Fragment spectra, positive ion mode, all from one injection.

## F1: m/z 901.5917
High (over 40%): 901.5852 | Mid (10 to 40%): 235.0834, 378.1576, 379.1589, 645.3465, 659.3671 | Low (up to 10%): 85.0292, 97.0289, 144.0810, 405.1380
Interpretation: Low-mass fragments fit 144.0810 C10H10N+, 97.0289 C5H5O2+, 85.0292 C4H5O2+. Retention 428 s.

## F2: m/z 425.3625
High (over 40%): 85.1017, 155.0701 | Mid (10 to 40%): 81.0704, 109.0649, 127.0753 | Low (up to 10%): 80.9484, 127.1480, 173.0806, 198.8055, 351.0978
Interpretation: [M+H]+ of C26H48O4, probably DINCH, CC(C)CCCCCCOC(=O)C1CCCCC1C(=O)OCCCCCCC(C)C. Class: Fatty Acyls. (p = 0.82). Retention 427 s.
Assigned peaks: 173.0806 C8H13O4+; 155.0701 C8H11O3+; 127.1480 C9H19+; 127.0753 C7H11O2+; 109.0649 C7H9O+; 85.1017 C6H13+; 81.0704 C6H9+
Structure candidates for C26H48O4 [M+H]+, most likely first: DINCH, CC(C)CCCCCCOC(=O)C1CCCCC1C(=O)OCCCCCCC(C)C (0.82); dinonyl cyclohexane-1,2-dicarboxylate, CCCCCCCCCOC(=O)C1CCCCC1C(=O)OCCCCCCCCC (0.04); something else (0.14)

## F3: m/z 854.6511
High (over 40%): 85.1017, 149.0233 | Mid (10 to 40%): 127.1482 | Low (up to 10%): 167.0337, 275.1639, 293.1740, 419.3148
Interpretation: C52H88NO8+; most likely C26H42O4 as [2M+NH4]+. No structure assigned. Class: Benzene and substituted derivatives. This ion alone may not settle the call. (p = 0.80). Retention 393 s.
Assigned peaks: 419.3148 C26H43O4+; 293.1740 C17H25O4+; 275.1639 C17H23O3+; 167.0337 C8H7O4+; 149.0233 C8H5O3+; 127.1482 C9H19+; 85.1017 C6H13+

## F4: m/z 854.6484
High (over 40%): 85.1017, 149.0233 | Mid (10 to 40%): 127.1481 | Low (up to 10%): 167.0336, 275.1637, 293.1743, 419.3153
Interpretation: Tentative composition C52H88NO8+. This ion alone may not settle the call. (p = 0.71). Retention 388 s.
Assigned peaks: 419.3153 C26H43O4+; 293.1743 C17H25O4+; 275.1637 C17H23O3+; 167.0336 C8H7O4+; 149.0233 C8H5O3+; 127.1481 C9H19+; 85.1017 C6H13+

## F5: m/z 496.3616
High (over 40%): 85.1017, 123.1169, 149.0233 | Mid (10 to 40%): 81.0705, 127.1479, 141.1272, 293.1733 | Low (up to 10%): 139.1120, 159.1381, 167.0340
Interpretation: Tentative composition C28H50NO6+. This scan alone may not settle the call. (p = 0.67). Retention 414 s.
Assigned peaks: 167.0340 C8H7O4+; 159.1381 C9H19O2+; 149.0233 C8H5O3+; 141.1272 C9H17O+; 139.1120 C9H15O+; 127.1479 C9H19+; 123.1169 C9H15+; 85.1017 C6H13+; 81.0705 C6H9+

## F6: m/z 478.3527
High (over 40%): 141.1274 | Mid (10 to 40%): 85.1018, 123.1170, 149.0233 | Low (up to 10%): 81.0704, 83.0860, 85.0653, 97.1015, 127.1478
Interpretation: Tentative composition C28H48NO5+. (p = 0.81). Retention 436 s.
Assigned peaks: 149.0233 C8H5O3+; 141.1274 C9H17O+; 123.1170 C9H15+; 85.1018 C6H13+; 81.0704 C6H9+

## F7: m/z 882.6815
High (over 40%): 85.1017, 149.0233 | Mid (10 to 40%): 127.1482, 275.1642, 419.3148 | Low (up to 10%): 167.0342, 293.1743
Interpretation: Low-mass fragments fit 127.1482 C9H19+, 85.1017 C6H13+. Retention 399 s.

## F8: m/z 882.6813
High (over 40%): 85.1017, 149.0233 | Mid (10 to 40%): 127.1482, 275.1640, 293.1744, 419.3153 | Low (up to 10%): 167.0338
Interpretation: Low-mass fragments fit 127.1482 C9H19+, 85.1017 C6H13+. Retention 394 s.

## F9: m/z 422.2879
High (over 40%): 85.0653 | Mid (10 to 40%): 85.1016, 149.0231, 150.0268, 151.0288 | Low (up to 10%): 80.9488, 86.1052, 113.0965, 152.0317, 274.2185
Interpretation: C24H40NO5+; most likely C24H36O5 as [M+NH4]+. No structure assigned. (p = 0.72). Retention 416 s.
Assigned peaks: 149.0231 C8H5O3+; 113.0965 C7H13O+; 85.1016 C6H13+; 85.0653 C5H9O+

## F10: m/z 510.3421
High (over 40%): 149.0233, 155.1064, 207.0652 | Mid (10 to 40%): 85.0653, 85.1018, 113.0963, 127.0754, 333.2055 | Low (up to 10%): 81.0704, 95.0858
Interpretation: Tentative composition C28H48NO7+. (p = 0.75). Retention 420 s.
Assigned peaks: 333.2055 C20H29O4+; 207.0652 C11H11O4+; 155.1064 C9H15O2+; 149.0233 C8H5O3+; 127.0754 C7H11O2+; 113.0963 C7H13O+; 95.0858 C7H11+; 85.1018 C6H13+; 85.0653 C5H9O+; 81.0704 C6H9+

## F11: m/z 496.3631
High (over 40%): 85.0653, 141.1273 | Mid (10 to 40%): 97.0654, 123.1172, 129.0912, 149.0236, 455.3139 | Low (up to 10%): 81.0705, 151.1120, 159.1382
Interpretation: Tentative composition C28H50NO6+. (p = 0.72). Retention 408 s.
Assigned peaks: 159.1382 C9H19O2+; 151.1120 C10H15O+; 149.0236 C8H5O3+; 141.1273 C9H17O+; 129.0912 C7H13O2+; 123.1172 C9H15+; 97.0654 C6H9O+; 85.0653 C5H9O+; 81.0705 C6H9+

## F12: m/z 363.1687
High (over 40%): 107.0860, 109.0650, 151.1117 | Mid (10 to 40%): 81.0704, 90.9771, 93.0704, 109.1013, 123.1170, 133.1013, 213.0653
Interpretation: Tentative composition C22H23N2O3+. (p = 0.51). Retention 387 s.
Assigned peaks: 213.0653 C12H9N2O2+; 151.1117 C10H15O+; 133.1013 C10H13+; 123.1170 C9H15+; 109.1013 C8H13+; 109.0650 C7H9O+; 107.0860 C8H11+; 93.0704 C7H9+; 81.0704 C6H9+

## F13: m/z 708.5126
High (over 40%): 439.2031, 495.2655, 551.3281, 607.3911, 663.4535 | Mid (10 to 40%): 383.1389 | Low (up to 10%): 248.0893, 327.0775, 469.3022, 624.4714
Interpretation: Ranked ion formulas (unconfirmed): C37H76NO7P2+ (90% of fragment height). Retention 406 s.

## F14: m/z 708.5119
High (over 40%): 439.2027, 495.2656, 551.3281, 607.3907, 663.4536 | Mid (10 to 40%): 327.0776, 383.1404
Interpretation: Ranked ion formulas (unconfirmed): C44H71NO4P+ (100% of fragment height). Precursor loses C2H7N to 663.4536. Retention 417 s.

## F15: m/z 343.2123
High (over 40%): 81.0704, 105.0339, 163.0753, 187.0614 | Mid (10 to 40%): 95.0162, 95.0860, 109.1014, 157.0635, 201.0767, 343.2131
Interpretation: Ranked ion formulas (unconfirmed): C18H31O6+ (73% of fragment height); C19H27N4O2+ (86% of fragment height). Assuming C18H31O6+: fragment formulas: 201.0767 C9H13O5+, 187.0614 C8H11O5+, 163.0753 C10H11O2+, 109.1014 C8H13+, 105.0339 C7H5O+, 95.0860 C7H11+, 81.0704 C6H9+. Retention 403 s.

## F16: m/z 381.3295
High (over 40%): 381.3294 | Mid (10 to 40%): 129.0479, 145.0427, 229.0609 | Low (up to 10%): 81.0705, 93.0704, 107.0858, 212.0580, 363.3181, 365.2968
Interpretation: Low-mass fragments fit 107.0858 C8H11+, 93.0704 C7H9+, 81.0705 C6H9+. Retention 389 s.

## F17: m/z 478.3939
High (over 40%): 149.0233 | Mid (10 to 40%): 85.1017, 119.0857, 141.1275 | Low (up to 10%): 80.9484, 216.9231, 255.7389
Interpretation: Ranked ion formulas (unconfirmed): C26H56NO4S+ (75% of fragment height). Low-mass fragments fit 119.0857 C9H11+, 85.1017 C6H13+. Retention 404 s.

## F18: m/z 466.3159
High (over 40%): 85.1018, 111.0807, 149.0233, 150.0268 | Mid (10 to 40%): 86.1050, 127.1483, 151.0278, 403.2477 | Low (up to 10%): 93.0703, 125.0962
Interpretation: C26H44NO6+; most likely C26H40O6 as [M+NH4]+. No structure assigned. (p = 0.70). Retention 408 s.
Assigned peaks: 403.2477 C24H35O5+; 149.0233 C8H5O3+; 127.1483 C9H19+; 125.0962 C8H13O+; 111.0807 C7H11O+; 93.0703 C7H9+; 85.1018 C6H13+

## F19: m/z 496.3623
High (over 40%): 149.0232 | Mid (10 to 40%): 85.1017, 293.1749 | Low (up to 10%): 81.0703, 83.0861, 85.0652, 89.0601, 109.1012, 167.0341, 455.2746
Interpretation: Tentative composition C28H50NO6+. This scan alone may not settle the call. (p = 0.81). Retention 440 s.
Assigned peaks: 293.1749 C17H25O4+; 167.0341 C8H7O4+; 149.0232 C8H5O3+; 109.1012 C8H13+; 85.1017 C6H13+; 85.0652 C5H9O+; 83.0861 C6H11+

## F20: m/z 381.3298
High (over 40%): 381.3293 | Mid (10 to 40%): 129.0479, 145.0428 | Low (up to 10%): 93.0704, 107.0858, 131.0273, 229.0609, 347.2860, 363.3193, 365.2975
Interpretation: Precursor loses H2O to 363.3193. Low-mass fragments fit 107.0858 C8H11+, 93.0704 C7H9+. Retention 394 s.

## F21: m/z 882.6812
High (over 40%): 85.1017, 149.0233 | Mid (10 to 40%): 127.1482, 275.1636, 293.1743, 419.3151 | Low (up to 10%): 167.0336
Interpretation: Low-mass fragments fit 127.1482 C9H19+, 85.1017 C6H13+. Retention 389 s.

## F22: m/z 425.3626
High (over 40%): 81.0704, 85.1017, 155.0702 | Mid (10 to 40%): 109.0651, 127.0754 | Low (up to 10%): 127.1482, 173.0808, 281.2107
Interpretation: [M+H]+ of C26H48O4, probably DINCH, CC(C)CCCCCCOC(=O)C1CCCCC1C(=O)OCCCCCCC(C)C. Class: Fatty Acyls. (p = 0.82). Retention 438 s.
Assigned peaks: 173.0808 C8H13O4+; 155.0702 C8H11O3+; 127.1482 C9H19+; 127.0754 C7H11O2+; 109.0651 C7H9O+; 85.1017 C6H13+; 81.0704 C6H9+
Structure candidates for C26H48O4 [M+H]+, most likely first: DINCH, CC(C)CCCCCCOC(=O)C1CCCCC1C(=O)OCCCCCCC(C)C (0.82); dinonyl cyclohexane-1,2-dicarboxylate, CCCCCCCCCOC(=O)C1CCCCC1C(=O)OCCCCCCCCC (0.04); something else (0.14)

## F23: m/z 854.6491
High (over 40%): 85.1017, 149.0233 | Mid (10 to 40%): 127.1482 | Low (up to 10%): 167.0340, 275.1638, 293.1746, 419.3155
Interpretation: Tentative composition C52H88NO8+. This ion alone may not settle the call. (p = 0.73). Retention 395 s.
Assigned peaks: 419.3155 C26H43O4+; 293.1746 C17H25O4+; 275.1638 C17H23O3+; 167.0340 C8H7O4+; 149.0233 C8H5O3+; 127.1482 C9H19+; 85.1017 C6H13+

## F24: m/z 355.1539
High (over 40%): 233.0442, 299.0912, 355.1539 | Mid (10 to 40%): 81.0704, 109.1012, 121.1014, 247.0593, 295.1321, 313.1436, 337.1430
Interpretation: C21H23O5+; most likely C21H22O5 as [M+H]+. No structure assigned. (p = 0.74). Retention 398 s.
Assigned peaks: 355.1539 precursor; 337.1430 C21H21O4+; 313.1436 C19H21O4+; 299.0912 C17H15O5+; 233.0442 C12H9O5+; 121.1014 C9H13+; 109.1012 C8H13+; 81.0704 C6H9+
Structure candidates for C21H22O5 [M+H]+, most likely first: Naphterpin, CC1=CC2C3=C(OC(C)(C)C2CC1)C(=O)c1c(cc(O)c(C)c1O)C3=O (0.33); something else (0.67)

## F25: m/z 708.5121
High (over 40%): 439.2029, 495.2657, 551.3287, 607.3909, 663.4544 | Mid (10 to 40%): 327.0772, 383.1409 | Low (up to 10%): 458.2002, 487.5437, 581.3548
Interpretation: Ranked ion formulas (unconfirmed): C44H71NO4P+ (88% of fragment height). Precursor loses C2H7N to 663.4544. Retention 428 s.

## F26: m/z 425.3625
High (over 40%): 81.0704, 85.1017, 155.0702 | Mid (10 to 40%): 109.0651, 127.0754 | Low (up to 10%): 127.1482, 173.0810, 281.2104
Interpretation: [M+H]+ of C26H48O4, probably DINCH, CC(C)CCCCCCOC(=O)C1CCCCC1C(=O)OCCCCCCC(C)C. Class: Fatty Acyls. (p = 0.82). Retention 444 s.
Assigned peaks: 173.0810 C8H13O4+; 155.0702 C8H11O3+; 127.1482 C9H19+; 127.0754 C7H11O2+; 109.0651 C7H9O+; 85.1017 C6H13+; 81.0704 C6H9+
Structure candidates for C26H48O4 [M+H]+, most likely first: DINCH, CC(C)CCCCCCOC(=O)C1CCCCC1C(=O)OCCCCCCC(C)C (0.82); dinonyl cyclohexane-1,2-dicarboxylate, CCCCCCCCCOC(=O)C1CCCCC1C(=O)OCCCCCCCCC (0.04); something else (0.14)

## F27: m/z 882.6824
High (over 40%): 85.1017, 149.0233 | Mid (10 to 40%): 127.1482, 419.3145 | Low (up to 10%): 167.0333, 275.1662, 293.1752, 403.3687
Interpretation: Low-mass fragments fit 127.1482 C9H19+, 85.1017 C6H13+. Retention 416 s.

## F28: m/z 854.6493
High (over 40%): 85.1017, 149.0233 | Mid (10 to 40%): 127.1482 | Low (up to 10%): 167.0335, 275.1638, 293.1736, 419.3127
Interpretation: C52H88NO8+; most likely C26H42O4 as [2M+NH4]+. No structure assigned. Class: Benzene and substituted derivatives. This ion alone may not settle the call. (p = 0.79). Retention 400 s.
Assigned peaks: 275.1638 C17H23O3+; 167.0335 C8H7O4+; 149.0233 C8H5O3+; 127.1482 C9H19+; 85.1017 C6H13+

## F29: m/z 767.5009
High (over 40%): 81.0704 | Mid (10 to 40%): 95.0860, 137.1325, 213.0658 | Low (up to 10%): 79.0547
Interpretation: Low-mass fragments fit 137.1325 C10H17+, 95.0860 C7H11+, 81.0704 C6H9+, 79.0547 C6H7+. Retention 416 s.

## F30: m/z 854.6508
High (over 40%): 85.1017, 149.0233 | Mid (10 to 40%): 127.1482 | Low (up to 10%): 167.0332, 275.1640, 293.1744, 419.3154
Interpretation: C52H88NO8+; most likely C26H42O4 as [2M+NH4]+. No structure assigned. Class: Benzene and substituted derivatives. This ion alone may not settle the call. (p = 0.79). Retention 388 s.
Assigned peaks: 419.3154 C26H43O4+; 293.1744 C17H25O4+; 275.1640 C17H23O3+; 149.0233 C8H5O3+; 127.1482 C9H19+; 85.1017 C6H13+

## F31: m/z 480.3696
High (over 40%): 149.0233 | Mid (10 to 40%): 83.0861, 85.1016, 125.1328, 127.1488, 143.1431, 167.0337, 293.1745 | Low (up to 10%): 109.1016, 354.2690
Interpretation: C28H50NO5+; most likely C28H46O5 as [M+NH4]+. No structure assigned. Class: Benzene and substituted derivatives. (p = 0.86). Retention 429 s.
Assigned peaks: 293.1745 C17H25O4+; 167.0337 C8H7O4+; 149.0233 C8H5O3+; 143.1431 C9H19O+; 127.1488 C9H19+; 125.1328 C9H17+; 109.1016 C8H13+; 85.1016 C6H13+; 83.0861 C6H11+

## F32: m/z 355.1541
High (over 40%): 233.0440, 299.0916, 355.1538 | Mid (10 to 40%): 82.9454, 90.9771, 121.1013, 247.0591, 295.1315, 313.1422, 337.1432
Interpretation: C21H23O5+; most likely C21H22O5 as [M+H]+. No structure assigned. (p = 0.74). Retention 417 s.
Assigned peaks: 355.1538 precursor; 337.1432 C21H21O4+; 299.0916 C17H15O5+; 233.0440 C12H9O5+; 121.1013 C9H13+
Structure candidates for C21H22O5 [M+H]+, most likely first: Naphterpin, CC1=CC2C3=C(OC(C)(C)C2CC1)C(=O)c1c(cc(O)c(C)c1O)C3=O (0.33); something else (0.67)

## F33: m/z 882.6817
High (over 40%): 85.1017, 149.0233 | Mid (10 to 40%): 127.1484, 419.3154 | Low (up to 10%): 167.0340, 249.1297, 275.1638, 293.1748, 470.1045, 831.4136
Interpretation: Low-mass fragments fit 127.1484 C9H19+, 85.1017 C6H13+. Retention 410 s.

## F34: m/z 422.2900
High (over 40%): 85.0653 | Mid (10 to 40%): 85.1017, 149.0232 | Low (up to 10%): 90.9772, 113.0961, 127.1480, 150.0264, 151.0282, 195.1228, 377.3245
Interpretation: C24H40NO5+; most likely C24H36O5 as [M+NH4]+. No structure assigned. (p = 0.72). Retention 419 s.
Assigned peaks: 149.0232 C8H5O3+; 85.1017 C6H13+; 85.0653 C5H9O+

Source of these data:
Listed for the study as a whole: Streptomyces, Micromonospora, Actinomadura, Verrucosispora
Mass spectrometer: Q Exactive
Study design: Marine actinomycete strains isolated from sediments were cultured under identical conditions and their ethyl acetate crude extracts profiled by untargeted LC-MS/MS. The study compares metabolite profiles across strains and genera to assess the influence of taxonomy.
Medium: medium A1
Material: bacterial culture crude extract
Method: Q Exactive, C18, positive mode
Strain: PTE-084
Time: 7 days
Extract: ethyl acetate
Study: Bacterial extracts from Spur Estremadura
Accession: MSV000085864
